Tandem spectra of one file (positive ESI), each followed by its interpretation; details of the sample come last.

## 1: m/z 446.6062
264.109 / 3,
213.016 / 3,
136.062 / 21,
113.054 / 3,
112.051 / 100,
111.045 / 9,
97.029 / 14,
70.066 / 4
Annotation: Small ions: 112.051 C4H6N3O+, 111.045 C6H7O2+, 97.029 C5H5O2+. Retention 7.3 min.

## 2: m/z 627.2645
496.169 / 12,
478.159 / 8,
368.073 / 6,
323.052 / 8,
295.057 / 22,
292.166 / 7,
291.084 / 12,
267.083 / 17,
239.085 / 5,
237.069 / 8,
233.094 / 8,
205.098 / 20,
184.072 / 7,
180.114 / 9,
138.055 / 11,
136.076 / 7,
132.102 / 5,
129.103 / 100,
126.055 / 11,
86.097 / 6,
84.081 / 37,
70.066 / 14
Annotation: Small ions: 86.097 C5H12N+, 84.081 C5H10N+, 70.066 C4H8N+. Retention 7.4 min.

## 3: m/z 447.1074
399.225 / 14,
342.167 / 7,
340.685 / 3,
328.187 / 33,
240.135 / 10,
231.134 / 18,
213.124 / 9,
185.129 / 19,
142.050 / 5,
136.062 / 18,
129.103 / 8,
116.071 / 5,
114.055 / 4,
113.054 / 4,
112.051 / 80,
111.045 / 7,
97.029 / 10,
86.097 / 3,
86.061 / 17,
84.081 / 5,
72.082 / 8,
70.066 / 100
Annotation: Small ions: 112.051 C4H6N3O+, 111.045 C6H7O2+, 97.029 C5H5O2+, 86.061 C4H8NO+, 72.082 C4H10N+, 70.066 C4H8N+. Retention 7.4 min.

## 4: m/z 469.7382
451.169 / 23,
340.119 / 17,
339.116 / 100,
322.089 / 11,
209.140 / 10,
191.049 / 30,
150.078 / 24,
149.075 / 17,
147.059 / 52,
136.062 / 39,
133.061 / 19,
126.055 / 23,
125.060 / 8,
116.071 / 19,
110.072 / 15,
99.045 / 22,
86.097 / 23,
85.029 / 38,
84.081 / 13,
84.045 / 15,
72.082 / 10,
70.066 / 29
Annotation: Small ions: 116.071 C5H10NO2+, 110.072 C5H8N3+, 99.045 C5H7O2+, 86.097 C5H12N+, 85.029 C4H5O2+, 84.081 C5H10N+, 84.045 C4H6NO+, 72.082 C4H10N+, 70.066 C4H8N+. Retention 7.5 min.

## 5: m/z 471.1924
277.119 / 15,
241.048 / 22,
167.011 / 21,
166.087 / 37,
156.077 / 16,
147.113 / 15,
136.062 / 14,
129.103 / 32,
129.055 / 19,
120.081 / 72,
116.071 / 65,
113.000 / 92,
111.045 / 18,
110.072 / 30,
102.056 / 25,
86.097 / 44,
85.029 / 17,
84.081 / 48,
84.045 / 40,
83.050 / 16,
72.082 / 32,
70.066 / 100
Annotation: Small ions: 156.077 C6H10N3O2+, 147.113 C6H15N2O2+, 120.081 C8H10N+, 116.071 C5H10NO2+, 111.045 C6H7O2+, 102.056 C4H8NO2+, 86.097 C5H12N+, 85.029 C4H5O2+, 84.081 C5H10N+, 84.045 C4H6NO+, 83.050 C5H7O+, 72.082 C4H10N+, 70.066 C4H8N+. Retention 7.8 min.

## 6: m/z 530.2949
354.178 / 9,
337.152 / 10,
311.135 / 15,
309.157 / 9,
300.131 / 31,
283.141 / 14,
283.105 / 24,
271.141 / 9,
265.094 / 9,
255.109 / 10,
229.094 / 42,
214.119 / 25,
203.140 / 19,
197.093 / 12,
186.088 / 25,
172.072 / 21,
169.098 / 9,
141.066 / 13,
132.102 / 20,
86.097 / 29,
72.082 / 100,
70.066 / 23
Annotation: Small ions: 172.072 C6H10N3O3+, 141.066 C6H9N2O2+, 86.097 C5H12N+, 72.082 C4H10N+, 70.066 C4H8N+. Retention 7.9 min.

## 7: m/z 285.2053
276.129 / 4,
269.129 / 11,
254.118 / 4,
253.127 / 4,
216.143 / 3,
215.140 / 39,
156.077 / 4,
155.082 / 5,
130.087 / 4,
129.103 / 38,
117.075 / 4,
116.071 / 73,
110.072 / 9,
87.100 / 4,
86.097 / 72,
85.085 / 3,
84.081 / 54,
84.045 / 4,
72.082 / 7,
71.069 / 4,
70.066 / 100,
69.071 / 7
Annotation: Small ions: 86.097 C5H12N+, 84.081 C5H10N+, 72.082 C4H10N+, 70.066 C4H8N+, 69.071 C5H9+. Retention 8.0 min.

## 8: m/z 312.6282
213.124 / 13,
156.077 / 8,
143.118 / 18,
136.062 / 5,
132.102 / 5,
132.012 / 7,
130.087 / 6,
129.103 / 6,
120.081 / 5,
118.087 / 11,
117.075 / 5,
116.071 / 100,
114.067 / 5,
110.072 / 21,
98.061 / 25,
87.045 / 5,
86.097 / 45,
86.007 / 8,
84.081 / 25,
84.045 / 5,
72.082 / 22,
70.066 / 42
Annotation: Small ions: 110.072 C5H8N3+, 98.061 C5H8NO+, 86.097 C5H12N+, 84.081 C5H10N+, 84.045 C4H6NO+, 72.082 C4H10N+, 70.066 C4H8N+. Retention 8.0 min.

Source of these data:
Source given for the study: C57BL/6
Instrument: Q-Exactive
Study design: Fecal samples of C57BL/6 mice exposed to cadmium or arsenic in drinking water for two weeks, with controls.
Method: nanoLC Q-Exactive positive DDA
Data set: Fecal samples of mice exposed to heavy metals
Accession: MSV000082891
